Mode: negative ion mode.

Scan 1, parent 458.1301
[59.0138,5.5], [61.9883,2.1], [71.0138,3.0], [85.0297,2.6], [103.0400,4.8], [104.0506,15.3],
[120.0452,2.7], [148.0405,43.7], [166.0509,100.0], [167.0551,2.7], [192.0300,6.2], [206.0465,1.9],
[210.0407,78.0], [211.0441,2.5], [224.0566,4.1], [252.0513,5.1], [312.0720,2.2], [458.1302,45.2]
Small ions: 104.0506 C7H6N-, 59.0138 C2H3O2-. Formula: undetermined. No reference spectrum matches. Collision energy 27.5.

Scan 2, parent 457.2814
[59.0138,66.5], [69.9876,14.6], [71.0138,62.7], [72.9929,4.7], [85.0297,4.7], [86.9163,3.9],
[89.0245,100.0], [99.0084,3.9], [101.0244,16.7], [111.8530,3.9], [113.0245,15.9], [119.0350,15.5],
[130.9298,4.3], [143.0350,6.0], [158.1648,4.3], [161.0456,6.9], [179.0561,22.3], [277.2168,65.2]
Best ion formula, uncertain: C24H41O8-. Estimated probability 0.60. Collision energy 27.5.
Peaks: 59.0138: C2H3O2-; 71.0138: C3H3O2-; 72.9929: C2HO3-; 85.0297: C4H5O2-; 89.0245: C3H5O3-; 101.0244: C4H5O3-; 113.0245: C5H5O3-; 119.0350: C4H7O4-; 143.0350: C6H7O4-; 161.0456: C6H9O5-; 179.0561: C6H11O6-

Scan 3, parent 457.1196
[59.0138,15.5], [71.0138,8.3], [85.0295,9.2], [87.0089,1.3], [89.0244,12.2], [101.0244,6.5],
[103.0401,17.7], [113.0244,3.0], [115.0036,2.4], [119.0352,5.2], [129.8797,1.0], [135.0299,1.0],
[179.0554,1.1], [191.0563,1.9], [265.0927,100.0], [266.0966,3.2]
Small ions: 119.0352 C4H7O4-, 103.0401 C4H7O3-, 101.0244 C4H5O3-, 89.0244 C3H5O3-, 85.0295 C4H5O2-, 71.0138 C3H3O2-, 59.0138 C2H3O2-. Formula: undetermined. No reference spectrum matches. Collision energy 27.5.

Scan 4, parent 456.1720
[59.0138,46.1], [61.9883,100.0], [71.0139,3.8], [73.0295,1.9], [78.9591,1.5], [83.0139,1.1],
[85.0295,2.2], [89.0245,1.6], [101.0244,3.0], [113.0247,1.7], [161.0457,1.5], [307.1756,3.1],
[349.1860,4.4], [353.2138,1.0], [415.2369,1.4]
Small ions: 59.0138 C2H3O2-. Tentative formulas, best first: C21H32NO6P2- (97% of fragment height). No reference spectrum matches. Collision energy 27.5.

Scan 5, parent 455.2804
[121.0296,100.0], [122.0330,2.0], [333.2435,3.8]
C28H39O5-; most likely C28H40O5 as [M-H]-. No structure assigned. Estimated probability 0.86. Collision energy 27.5.
Peaks: 121.0296: C7H5O2-

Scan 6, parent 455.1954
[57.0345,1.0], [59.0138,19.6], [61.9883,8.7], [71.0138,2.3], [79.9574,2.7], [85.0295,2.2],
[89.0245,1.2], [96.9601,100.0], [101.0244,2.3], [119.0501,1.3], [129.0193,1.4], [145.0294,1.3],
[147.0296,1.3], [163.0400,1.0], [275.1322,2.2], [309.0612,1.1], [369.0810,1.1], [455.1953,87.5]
C19H35O10S-; most likely C19H36O10S as [M-H]-. No structure assigned. Estimated probability 0.89. Collision energy 27.5.
Peaks: 59.0138: C2H3O2-; 96.9601: HO4S-; 455.1953: precursor

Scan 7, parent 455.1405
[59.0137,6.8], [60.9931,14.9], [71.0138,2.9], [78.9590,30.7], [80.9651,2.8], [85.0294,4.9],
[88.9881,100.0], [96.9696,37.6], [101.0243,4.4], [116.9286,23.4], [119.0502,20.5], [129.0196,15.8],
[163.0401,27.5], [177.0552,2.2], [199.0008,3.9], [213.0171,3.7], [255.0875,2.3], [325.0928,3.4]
Small ions: 129.0196 C5H5O4-, 59.0137 C2H3O2-. Formula: undetermined. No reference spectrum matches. Collision energy 27.5.

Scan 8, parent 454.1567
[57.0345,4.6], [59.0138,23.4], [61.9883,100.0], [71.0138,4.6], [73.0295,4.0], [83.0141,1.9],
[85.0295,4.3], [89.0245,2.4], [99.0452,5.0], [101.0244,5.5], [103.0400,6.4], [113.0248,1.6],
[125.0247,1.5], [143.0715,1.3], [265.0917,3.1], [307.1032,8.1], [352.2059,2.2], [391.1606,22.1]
Small ions: 103.0400 C4H7O3-, 101.0244 C4H5O3-, 59.0138 C2H3O2-. Formula: undetermined. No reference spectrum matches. Collision energy 27.5.

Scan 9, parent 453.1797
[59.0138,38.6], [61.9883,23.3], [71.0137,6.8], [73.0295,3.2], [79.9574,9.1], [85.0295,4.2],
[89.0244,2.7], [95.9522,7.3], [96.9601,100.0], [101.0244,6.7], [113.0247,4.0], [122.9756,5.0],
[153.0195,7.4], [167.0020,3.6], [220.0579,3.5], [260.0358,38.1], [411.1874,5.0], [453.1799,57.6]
Best ion formula, uncertain: C19H33O10S-. Estimated probability 0.53. Collision energy 27.5.
Peaks: 59.0138: C2H3O2-; 71.0137: C3H3O2-; 85.0295: C4H5O2-; 96.9601: HO4S-; 101.0244: C4H5O3-; 113.0247: C5H5O3-; 122.9756: C2H3O4S-; 153.0195: C7H5O4-; 260.0358: C10H12O6S-•; 453.1799: precursor

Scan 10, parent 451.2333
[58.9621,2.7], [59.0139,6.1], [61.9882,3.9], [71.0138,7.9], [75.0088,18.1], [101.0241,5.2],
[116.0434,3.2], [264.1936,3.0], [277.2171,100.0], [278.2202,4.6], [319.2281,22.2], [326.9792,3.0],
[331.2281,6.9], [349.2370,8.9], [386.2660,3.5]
Best ion formula, uncertain: C24H35O8-. Estimated probability 0.81. Collision energy 27.5.
Peaks: 59.0139: C2H3O2-; 71.0138: C3H3O2-; 75.0088: C2H3O3-; 101.0241: C4H5O3-; 277.2171: C18H29O2-; 319.2281: C20H31O3-; 331.2281: C21H31O3-

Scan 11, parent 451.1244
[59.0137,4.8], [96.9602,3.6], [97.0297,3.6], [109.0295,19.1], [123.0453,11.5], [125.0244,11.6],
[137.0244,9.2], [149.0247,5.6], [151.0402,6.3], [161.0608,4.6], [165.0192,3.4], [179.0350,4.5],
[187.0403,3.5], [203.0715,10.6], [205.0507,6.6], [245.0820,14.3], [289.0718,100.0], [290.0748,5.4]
Tentatively Catechin 7-O-glucopyranoside, OCC1OC(Oc2cc(O)c3c(c2)OC(c2ccc(O)c(O)c2)C(O)C3)C(O)C(O)C1O or a related isomer (C21H24O11, [M-H]-). Likely class: Flavonoids. Estimated probability 0.52. Collision energy 27.5.
Candidates for C21H24O11 [M-H]-, with the chance of each: Catechin 7-O-glucopyranoside, OCC1OC(Oc2cc(O)c3c(c2)OC(c2ccc(O)c(O)c2)C(O)C3)C(O)C(O)C1O, p=38%; Catechin-5-O-glucoside, OCC1OC(Oc2cc(O)cc3c2CC(O)C(c2ccc(O)c(O)c2)O3)C(O)C(O)C1O, p=14%; something else, p=48%
Peaks: 59.0137: C2H3O2-; 109.0295: C6H5O2-; 123.0453: C7H7O2-; 125.0244: C6H5O3-; 137.0244: C7H5O3-; 149.0247: C8H5O3-; 151.0402: C8H7O3-; 161.0608: C10H9O2-; 179.0350: C9H7O4-; 203.0715: C12H11O3-; 205.0507: C11H9O4-; 245.0820: C14H13O4-; 289.0718: C15H13O6-

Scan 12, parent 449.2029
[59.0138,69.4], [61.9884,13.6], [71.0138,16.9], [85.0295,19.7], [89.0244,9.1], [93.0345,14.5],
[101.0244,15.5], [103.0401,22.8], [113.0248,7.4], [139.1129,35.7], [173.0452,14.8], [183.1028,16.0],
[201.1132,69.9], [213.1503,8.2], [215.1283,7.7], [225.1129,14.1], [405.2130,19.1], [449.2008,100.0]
Losses from the precursor: CO2 to 405.2130. Small ions: 139.1129 C9H15O-, 113.0248 C5H5O3-, 103.0401 C4H7O3-, 101.0244 C4H5O3-, 93.0345 C6H5O-, 89.0244 C3H5O3-, 85.0295 C4H5O2-, 71.0138 C3H3O2-, 59.0138 C2H3O2-. Possible markers: 93.0345 (phenolate). Formula: undetermined. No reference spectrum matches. Collision energy 27.5.

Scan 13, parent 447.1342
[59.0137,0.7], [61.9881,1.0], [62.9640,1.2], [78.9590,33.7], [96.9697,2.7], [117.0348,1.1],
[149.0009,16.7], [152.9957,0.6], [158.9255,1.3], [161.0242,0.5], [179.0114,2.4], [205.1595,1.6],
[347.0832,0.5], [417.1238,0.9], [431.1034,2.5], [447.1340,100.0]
Best ion formula, uncertain: C19H29O8P2-. Estimated probability 0.57. Collision energy 27.5.
Candidates for C19H30O8P2 [M-H]-, with the chance of each: CC(C)(C)c1ccc(OP2(=O)OCC3(COP(=O)(O)OC3)CO2)c(C(C)(C)C)c1, p=47%; something else, p=53%
Peaks: 78.9590: O3P-; 96.9697: H2O4P-; 149.0009: C4H6O4P-; 179.0114: C5H8O5P-; 205.1595: C14H21O-; 431.1034: C18H25O8P2-; 447.1340: precursor

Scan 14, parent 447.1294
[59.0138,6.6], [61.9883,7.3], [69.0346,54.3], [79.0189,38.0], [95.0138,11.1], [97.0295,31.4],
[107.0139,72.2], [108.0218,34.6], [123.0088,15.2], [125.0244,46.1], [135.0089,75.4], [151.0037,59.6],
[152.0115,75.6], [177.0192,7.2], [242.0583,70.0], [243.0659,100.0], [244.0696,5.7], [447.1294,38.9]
Composition C22H23O10-; not identified further. Likely class: Organooxygen compounds. Estimated probability 1.00. Collision energy 27.5.
Peaks: 59.0138: C2H3O2-; 69.0346: C4H5O-; 79.0189: C5H3O-; 95.0138: C5H3O2-; 97.0295: C5H5O2-; 108.0218: C6H4O2-•; 125.0244: C6H5O3-; 152.0115: C7H4O4-•; 177.0192: C9H5O4-; 242.0583: C14H10O4-•; 447.1294: precursor

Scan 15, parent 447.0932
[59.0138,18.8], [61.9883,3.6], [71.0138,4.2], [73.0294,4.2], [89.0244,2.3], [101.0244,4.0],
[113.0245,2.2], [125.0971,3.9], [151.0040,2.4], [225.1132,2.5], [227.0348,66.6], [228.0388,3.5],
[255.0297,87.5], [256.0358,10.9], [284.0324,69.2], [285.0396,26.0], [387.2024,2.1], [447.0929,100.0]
[M-H]- of C21H20O11; probably Kaempferol-3-O-glucoside, O=c1c(OC2OC(CO)C(O)C(O)C2O)c(-c2ccc(O)cc2)oc2cc(O)cc(O)c12 or a near isomer. Estimated probability 0.85. Collision energy 27.5.
Candidates for C21H20O11 [M-H]-, with the chance of each: Kaempferol-3-O-glucoside, O=c1c(OC2OC(CO)C(O)C(O)C2O)c(-c2ccc(O)cc2)oc2cc(O)cc(O)c12, p=85%; something else, p=15%
Peaks: 59.0138: C2H3O2-; 71.0138: C3H3O2-; 73.0294: C3H5O2-; 101.0244: C4H5O3-; 227.0348: C13H7O4-; 284.0324: C15H8O6-•; 447.0929: precursor

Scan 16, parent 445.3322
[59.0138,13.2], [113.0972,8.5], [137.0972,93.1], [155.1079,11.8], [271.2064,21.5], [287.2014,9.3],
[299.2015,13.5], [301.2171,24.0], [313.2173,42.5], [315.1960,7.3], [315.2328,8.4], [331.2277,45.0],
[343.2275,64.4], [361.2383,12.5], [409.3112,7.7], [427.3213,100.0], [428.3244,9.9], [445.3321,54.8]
C28H45O4-; most likely C28H46O4 as [M-H]-. No structure assigned. Estimated probability 0.99. Collision energy 27.5.
Candidates for C28H46O4 [M-H]-, with the chance of each: C=C(CC(O)C(C)(O)C1C(O)CC2C3CC=C4CC(O)CCC4(C)C3CCC21C)C(C)C, p=19%; something else, p=81%
Peaks: 59.0138: C2H3O2-; 113.0972: C7H13O-; 137.0972: C9H13O-; 155.1079: C9H15O2-; 299.2015: C20H27O2-; 313.2173: C21H29O2-; 315.2328: C21H31O2-; 331.2277: C21H31O3-; 361.2383: C22H33O4-; 409.3112: C28H41O2-; 445.3321: precursor

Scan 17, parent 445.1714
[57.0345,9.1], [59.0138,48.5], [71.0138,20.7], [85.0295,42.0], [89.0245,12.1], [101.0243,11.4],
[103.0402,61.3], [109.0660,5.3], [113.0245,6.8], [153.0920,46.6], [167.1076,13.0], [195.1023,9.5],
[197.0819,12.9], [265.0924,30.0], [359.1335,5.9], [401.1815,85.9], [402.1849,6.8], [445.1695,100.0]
Losses from the precursor: CO2 to 401.1815. Small ions: 113.0245 C5H5O3-, 109.0660 C7H9O-, 103.0402 C4H7O3-, 101.0243 C4H5O3-, 89.0245 C3H5O3-, 85.0295 C4H5O2-, 71.0138 C3H3O2-, 59.0138 C2H3O2-, 57.0345 C3H5O-. Formula: undetermined. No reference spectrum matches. Collision energy 27.5.

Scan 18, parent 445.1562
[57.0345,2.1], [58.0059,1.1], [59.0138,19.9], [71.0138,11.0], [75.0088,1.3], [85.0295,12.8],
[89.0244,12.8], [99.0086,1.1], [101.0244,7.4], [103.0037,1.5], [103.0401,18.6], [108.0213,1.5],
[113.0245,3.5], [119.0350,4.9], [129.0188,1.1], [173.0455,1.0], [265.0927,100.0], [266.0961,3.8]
Best ion formula, uncertain: C16H29O14-. Estimated probability 0.81. Collision energy 27.5.
Peaks: 59.0138: C2H3O2-; 71.0138: C3H3O2-; 85.0295: C4H5O2-; 89.0244: C3H5O3-; 101.0244: C4H5O3-; 103.0401: C4H7O3-; 119.0350: C4H7O4-; 265.0927: C10H17O8-

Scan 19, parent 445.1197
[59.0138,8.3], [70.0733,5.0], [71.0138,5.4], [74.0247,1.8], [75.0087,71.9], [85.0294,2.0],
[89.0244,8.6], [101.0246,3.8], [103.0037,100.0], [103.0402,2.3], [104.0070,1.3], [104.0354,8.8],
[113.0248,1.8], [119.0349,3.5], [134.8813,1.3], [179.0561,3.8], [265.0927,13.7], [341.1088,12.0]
Small ions: 104.0354 C3H6NO3-, 103.0037 C3H3O4-, 89.0244 C3H5O3-, 75.0087 C2H3O3-, 71.0138 C3H3O2-, 59.0138 C2H3O2-. Formula: undetermined. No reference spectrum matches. Collision energy 27.5.

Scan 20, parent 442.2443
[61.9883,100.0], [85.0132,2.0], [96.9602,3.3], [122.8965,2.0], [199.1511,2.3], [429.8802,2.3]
Tentative formulas, best first: C22H36NO8- (57% of fragment height). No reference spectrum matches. Collision energy 27.5.

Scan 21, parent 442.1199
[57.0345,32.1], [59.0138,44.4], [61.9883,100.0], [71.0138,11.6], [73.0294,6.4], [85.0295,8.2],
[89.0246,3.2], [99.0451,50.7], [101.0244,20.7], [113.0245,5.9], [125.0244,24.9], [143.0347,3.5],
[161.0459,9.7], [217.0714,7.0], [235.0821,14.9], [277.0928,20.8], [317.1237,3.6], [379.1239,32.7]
Small ions: 161.0459 C6H9O5-, 125.0244 C6H5O3-, 113.0245 C5H5O3-, 101.0244 C4H5O3-, 99.0451 C5H7O2-, 85.0295 C4H5O2-, 73.0294 C3H5O2-, 71.0138 C3H3O2-, 59.0138 C2H3O2-, 57.0345 C3H5O-. Formula: undetermined. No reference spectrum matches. Collision energy 27.5.

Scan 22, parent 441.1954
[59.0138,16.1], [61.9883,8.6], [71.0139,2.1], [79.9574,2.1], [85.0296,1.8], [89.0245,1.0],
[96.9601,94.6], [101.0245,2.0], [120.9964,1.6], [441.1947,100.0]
Best ion formula, uncertain: C22H33O7S-. Estimated probability 0.52. Collision energy 27.5.
Peaks: 59.0138: C2H3O2-; 96.9601: HO4S-; 441.1947: precursor

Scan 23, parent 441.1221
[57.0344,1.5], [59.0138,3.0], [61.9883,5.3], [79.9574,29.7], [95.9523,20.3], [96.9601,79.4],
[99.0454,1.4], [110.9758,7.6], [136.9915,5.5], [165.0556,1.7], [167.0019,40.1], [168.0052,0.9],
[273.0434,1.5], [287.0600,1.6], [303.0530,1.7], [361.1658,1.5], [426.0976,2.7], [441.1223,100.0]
Best ion formula, uncertain: C20H25O9S-. Estimated probability 0.51. Collision energy 27.5.
Peaks: 96.9601: HO4S-; 110.9758: CH3O4S-; 136.9915: C3H5O4S-; 167.0019: C4H7O5S-; 441.1223: precursor

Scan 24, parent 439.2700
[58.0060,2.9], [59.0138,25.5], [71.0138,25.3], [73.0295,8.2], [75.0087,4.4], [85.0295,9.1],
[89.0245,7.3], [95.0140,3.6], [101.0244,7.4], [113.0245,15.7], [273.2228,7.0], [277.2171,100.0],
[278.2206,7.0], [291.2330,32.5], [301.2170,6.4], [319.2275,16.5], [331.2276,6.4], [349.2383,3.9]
C24H39O7-; most likely C24H40O7 as [M-H]-. No structure assigned. Collision energy 27.5.

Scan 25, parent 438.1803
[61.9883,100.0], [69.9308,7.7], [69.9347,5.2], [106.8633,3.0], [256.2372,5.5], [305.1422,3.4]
Tentative formulas, best first: C20H29N3O6P- (56% of fragment height). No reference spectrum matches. Collision energy 27.5.

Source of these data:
Species named by the depositors: Melia azedarach
Acquired on: Q Exactive
Dataset: Reference metabolome of Melia azedarach, several tissues, redundant spectra removed
